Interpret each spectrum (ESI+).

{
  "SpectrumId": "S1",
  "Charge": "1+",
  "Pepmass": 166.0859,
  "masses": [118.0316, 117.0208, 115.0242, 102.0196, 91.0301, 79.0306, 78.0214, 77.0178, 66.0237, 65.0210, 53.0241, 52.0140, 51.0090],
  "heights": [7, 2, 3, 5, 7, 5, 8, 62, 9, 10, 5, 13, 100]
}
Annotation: Ion C9H12NO2+, likely [M+H]+ of C9H11NO2; structure open. Confidence 0.89. RT 1.5 min.
Ranked candidates for C9H11NO2 [M+H]+: 17% 4-(Dimethylamino)benzoic acid, CN(C)c1ccc(C(=O)O)cc1; 11% Phenylalanine, NC(Cc1ccccc1)C(=O)O; 3% Methyl 2-(methylamino)benzoate, CNc1ccccc1C(=O)OC; 69% not listed

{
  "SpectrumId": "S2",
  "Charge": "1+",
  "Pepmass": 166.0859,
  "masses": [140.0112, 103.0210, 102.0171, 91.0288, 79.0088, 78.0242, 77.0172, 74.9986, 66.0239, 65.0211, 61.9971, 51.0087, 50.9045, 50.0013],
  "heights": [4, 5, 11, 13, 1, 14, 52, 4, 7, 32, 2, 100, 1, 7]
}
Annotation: Ion C9H12NO2+, likely [M+H]+ of C9H11NO2; structure open. Some main peaks are unassigned, so the spectrum may be mixed. RT 1.5 min.

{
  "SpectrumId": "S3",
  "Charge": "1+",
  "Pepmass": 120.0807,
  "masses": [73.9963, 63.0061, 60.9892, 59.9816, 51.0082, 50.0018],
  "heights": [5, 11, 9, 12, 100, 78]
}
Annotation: Ion formula probably C8H10N+. A better scan would help confirm this. Some main peaks are unassigned, so the spectrum may be mixed. RT 1.5 min.

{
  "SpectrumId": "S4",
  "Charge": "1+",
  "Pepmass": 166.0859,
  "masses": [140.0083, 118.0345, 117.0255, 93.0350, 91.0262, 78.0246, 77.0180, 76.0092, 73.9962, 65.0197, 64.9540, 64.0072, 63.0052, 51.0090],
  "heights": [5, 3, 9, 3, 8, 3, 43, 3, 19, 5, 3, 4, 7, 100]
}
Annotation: Ion C9H12NO2+, likely [M+H]+ of C9H11NO2; structure open. Confidence 0.88. RT 1.5 min.
Ranked candidates for C9H11NO2 [M+H]+: 17% 4-(Dimethylamino)benzoic acid, CN(C)c1ccc(C(=O)O)cc1; 11% Phenylalanine, NC(Cc1ccccc1)C(=O)O; 3% Methyl 2-(methylamino)benzoate, CNc1ccccc1C(=O)OC; 69% not listed

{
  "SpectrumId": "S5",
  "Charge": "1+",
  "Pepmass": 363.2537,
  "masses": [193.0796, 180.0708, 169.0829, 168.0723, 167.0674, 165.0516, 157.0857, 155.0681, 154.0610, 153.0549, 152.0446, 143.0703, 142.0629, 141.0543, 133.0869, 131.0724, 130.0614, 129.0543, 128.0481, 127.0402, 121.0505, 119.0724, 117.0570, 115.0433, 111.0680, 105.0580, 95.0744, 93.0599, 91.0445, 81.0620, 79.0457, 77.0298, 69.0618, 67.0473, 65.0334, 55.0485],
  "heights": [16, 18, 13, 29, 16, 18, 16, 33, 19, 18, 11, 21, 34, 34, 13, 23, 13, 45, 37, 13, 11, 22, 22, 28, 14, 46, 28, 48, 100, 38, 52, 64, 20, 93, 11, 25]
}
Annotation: Ion formula C22H35O4+; adduct and structure open. A better scan would help confirm this. Some main peaks are unassigned, so the spectrum may be mixed. RT 1.6 min.

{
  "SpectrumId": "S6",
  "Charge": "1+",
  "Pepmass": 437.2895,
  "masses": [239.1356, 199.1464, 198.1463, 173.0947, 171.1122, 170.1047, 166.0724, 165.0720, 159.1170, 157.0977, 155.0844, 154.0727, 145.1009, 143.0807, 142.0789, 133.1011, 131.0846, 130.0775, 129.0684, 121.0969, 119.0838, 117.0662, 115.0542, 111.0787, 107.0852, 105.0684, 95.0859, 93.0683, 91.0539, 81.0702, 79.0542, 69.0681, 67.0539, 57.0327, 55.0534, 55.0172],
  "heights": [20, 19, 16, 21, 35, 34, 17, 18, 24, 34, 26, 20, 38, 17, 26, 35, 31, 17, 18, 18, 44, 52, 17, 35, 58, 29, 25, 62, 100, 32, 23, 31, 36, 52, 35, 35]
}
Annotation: Ion C25H41O6+, likely [M+H]+ of C25H40O6; structure open. Confidence 0.85. RT 1.6 min.
Peak assignments: m/z 199.1464 C15H19+; m/z 173.0947 C12H13O+; m/z 159.1170 C12H15+; m/z 155.0844 C12H11+; m/z 145.1009 C11H13+; m/z 133.1011 C10H13+; m/z 131.0846 C10H11+; m/z 129.0684 C10H9+; m/z 119.0838 C9H11+; m/z 115.0542 C9H7+; m/z 111.0787 C7H11O+; m/z 107.0852 C8H11+; m/z 105.0684 C8H9+; m/z 95.0859 C7H11+; m/z 93.0683 C7H9+; m/z 91.0539 C7H7+; m/z 81.0702 C6H9+; m/z 79.0542 C6H7+; m/z 69.0681 C5H9+; m/z 67.0539 C5H7+; m/z 57.0327 C3H5O+; m/z 55.0534 C4H7+; m/z 55.0172 C3H3O+
Ranked candidates for C25H40O6 [M+H]+: 46% Simvastatin acid, CCC(C)(C)C(=O)OC1CC(C)C=C2C=CC(C)C(CCC(O)CC(O)CC(=O)O)C21; 54% not listed

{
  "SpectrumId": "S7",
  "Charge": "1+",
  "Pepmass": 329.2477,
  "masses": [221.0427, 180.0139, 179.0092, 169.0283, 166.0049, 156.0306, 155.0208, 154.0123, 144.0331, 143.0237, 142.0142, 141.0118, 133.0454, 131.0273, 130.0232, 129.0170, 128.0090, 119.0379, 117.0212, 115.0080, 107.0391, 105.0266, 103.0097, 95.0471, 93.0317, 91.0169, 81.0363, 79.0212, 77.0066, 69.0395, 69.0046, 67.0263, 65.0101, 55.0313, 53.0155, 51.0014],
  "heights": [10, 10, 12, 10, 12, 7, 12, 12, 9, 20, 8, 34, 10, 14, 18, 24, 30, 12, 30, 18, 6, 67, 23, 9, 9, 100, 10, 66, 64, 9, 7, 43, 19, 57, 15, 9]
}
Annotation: Ion formula C22H33O2+; adduct and structure open. A better scan would help confirm this. Some main peaks are unassigned, so the spectrum may be mixed. RT 1.6 min.

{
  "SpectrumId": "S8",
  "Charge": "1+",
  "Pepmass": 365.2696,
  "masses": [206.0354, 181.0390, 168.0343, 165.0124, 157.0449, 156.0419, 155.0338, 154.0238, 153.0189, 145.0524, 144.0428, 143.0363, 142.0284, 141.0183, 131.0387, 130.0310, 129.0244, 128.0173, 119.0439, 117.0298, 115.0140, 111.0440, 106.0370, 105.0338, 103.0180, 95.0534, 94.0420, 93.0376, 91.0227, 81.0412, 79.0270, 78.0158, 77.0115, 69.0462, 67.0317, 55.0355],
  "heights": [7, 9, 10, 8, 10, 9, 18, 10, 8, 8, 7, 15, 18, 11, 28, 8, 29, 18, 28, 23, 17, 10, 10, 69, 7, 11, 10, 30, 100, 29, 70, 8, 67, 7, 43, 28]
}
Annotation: Ion formula probably C22H37O4+. A better scan would help confirm this. Some main peaks are unassigned, so the spectrum may be mixed. RT 1.6 min.

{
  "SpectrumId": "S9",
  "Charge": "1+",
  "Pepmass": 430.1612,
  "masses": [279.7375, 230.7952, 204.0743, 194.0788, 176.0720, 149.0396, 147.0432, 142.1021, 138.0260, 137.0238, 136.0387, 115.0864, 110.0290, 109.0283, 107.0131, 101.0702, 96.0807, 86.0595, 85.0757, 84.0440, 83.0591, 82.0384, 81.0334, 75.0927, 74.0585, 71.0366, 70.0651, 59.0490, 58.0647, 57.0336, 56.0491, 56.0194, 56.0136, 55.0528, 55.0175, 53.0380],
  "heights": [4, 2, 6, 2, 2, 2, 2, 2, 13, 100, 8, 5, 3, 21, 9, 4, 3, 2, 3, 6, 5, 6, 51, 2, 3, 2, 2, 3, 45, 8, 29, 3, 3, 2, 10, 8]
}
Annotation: Low-mass fragments fit 58.0647 C3H8N+, 57.0336 C3H5O+, 56.0491 C3H6N+, 55.0175 C3H3O+. RT 1.7 min.

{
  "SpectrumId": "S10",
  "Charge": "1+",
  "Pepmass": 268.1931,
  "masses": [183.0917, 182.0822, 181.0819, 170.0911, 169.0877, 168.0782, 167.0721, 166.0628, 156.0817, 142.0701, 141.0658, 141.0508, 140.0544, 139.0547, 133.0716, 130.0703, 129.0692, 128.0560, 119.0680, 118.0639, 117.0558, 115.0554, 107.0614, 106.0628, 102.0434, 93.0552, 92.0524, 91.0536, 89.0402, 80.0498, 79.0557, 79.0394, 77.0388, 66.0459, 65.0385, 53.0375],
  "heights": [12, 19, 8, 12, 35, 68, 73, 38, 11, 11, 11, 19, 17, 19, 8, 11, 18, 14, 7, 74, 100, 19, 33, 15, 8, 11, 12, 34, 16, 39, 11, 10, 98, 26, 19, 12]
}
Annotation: Low-mass fragments fit 80.0498 C5H6N+, 77.0388 C6H5+, 65.0385 C5H5+. RT 1.7 min.

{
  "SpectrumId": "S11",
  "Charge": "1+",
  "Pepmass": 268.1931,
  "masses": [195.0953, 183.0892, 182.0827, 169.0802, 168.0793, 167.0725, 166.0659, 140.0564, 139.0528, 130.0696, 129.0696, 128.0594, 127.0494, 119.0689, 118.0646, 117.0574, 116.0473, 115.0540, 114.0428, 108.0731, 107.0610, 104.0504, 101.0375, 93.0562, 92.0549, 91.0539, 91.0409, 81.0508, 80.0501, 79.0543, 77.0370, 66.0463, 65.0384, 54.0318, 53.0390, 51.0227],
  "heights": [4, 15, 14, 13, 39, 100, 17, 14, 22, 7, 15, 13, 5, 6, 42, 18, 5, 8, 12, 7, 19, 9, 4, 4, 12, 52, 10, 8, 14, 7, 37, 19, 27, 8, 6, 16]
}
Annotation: Low-mass fragments fit 80.0501 C5H6N+, 79.0543 C6H7+, 53.0390 C4H5+. RT 1.7 min.

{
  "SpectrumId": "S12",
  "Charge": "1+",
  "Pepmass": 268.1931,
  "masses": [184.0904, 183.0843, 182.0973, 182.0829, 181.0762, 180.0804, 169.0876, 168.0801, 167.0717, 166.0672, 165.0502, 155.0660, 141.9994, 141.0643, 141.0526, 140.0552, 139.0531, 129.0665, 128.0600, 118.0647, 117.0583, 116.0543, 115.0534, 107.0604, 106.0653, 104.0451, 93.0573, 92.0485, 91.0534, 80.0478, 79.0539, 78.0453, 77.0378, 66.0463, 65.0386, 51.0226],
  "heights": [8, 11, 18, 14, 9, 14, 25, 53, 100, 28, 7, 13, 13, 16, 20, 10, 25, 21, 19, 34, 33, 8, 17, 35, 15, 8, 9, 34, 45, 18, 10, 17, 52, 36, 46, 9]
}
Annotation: Low-mass fragments fit 106.0653 C7H8N+, 65.0386 C5H5+. RT 1.7 min.

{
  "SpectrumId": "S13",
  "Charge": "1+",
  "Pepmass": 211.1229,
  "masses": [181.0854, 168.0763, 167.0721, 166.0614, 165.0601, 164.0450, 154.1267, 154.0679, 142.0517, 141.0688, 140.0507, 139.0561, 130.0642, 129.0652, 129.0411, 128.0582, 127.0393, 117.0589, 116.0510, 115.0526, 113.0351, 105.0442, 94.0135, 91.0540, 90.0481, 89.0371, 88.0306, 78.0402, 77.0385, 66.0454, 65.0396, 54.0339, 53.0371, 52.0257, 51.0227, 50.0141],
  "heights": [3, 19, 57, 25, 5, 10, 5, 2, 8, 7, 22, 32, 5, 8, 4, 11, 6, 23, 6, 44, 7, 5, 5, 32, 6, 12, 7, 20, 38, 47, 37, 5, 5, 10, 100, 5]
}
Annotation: Ion C14H15N2+, likely [M+H]+ of C14H14N2; structure open. Confidence 0.87. RT 1.7 min.
Peak assignments: m/z 141.0688 C11H9+ (C3H6N2 lost); m/z 130.0642 C9H8N+ (C5H7N lost); m/z 115.0526 C9H7+ (C5H8N2 lost); m/z 105.0442 C6H5N2+; m/z 91.0540 C7H7+; m/z 89.0371 C7H5+; m/z 77.0385 C6H5+; m/z 65.0396 C5H5+; m/z 54.0339 C3H4N+; m/z 53.0371 C4H5+; m/z 51.0227 C4H3+
Ranked candidates for C14H14N2 [M+H]+: 7% N,N-diphenylaziridin-1-amine, c1ccc(N(c2ccccc2)N2CC2)cc1; 5% 2-ethenyl-1,1-diphenylhydrazine, C=CNN(c1ccccc1)c1ccccc1; 88% not listed

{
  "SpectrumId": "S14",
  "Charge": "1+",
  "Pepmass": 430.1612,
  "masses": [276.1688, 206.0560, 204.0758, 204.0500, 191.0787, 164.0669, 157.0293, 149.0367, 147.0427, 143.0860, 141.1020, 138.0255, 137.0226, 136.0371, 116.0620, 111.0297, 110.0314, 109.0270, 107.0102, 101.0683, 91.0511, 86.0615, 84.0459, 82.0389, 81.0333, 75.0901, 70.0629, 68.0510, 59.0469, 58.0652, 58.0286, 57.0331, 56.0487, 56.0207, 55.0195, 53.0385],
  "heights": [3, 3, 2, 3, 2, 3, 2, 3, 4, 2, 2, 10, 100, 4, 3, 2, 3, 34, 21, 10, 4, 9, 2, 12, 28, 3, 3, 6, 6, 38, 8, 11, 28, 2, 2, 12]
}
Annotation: Low-mass fragments fit 58.0652 C3H8N+, 58.0286 C2H4NO+, 57.0331 C3H5O+, 56.0487 C3H6N+. RT 1.7 min.

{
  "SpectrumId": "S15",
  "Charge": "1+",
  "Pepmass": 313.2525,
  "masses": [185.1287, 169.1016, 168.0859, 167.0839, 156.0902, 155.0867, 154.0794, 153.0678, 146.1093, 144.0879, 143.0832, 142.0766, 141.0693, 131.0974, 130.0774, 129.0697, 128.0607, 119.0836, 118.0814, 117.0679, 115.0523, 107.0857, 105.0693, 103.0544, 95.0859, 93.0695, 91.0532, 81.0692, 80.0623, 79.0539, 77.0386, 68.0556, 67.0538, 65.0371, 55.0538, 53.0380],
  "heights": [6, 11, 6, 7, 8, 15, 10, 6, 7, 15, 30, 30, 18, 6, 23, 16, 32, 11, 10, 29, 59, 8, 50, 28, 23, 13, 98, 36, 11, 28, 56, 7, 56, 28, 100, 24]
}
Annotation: Ion C22H33O+, likely [M+H]+ of C22H32O; structure open. Confidence 0.84. RT 1.7 min.
Peak assignments: m/z 169.1016 C13H13+; m/z 167.0839 C13H11+; m/z 153.0678 C12H9+; m/z 141.0693 C11H9+; m/z 129.0697 C10H9+; m/z 119.0836 C9H11+; m/z 117.0679 C9H9+; m/z 115.0523 C9H7+; m/z 107.0857 C8H11+; m/z 105.0693 C8H9+; m/z 103.0544 C8H7+; m/z 95.0859 C7H11+; m/z 93.0695 C7H9+; m/z 91.0532 C7H7+; m/z 81.0692 C6H9+; m/z 79.0539 C6H7+; m/z 77.0386 C6H5+; m/z 67.0538 C5H7+; m/z 65.0371 C5H5+; m/z 55.0538 C4H7+; m/z 53.0380 C4H5+

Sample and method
Organism or sample type: Antarctic bacteria
MS platform: Agilent QTOF
Preparation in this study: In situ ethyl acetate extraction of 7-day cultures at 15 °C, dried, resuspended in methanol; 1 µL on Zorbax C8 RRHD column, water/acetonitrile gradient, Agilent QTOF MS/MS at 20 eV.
Run details: medium: CGA
Data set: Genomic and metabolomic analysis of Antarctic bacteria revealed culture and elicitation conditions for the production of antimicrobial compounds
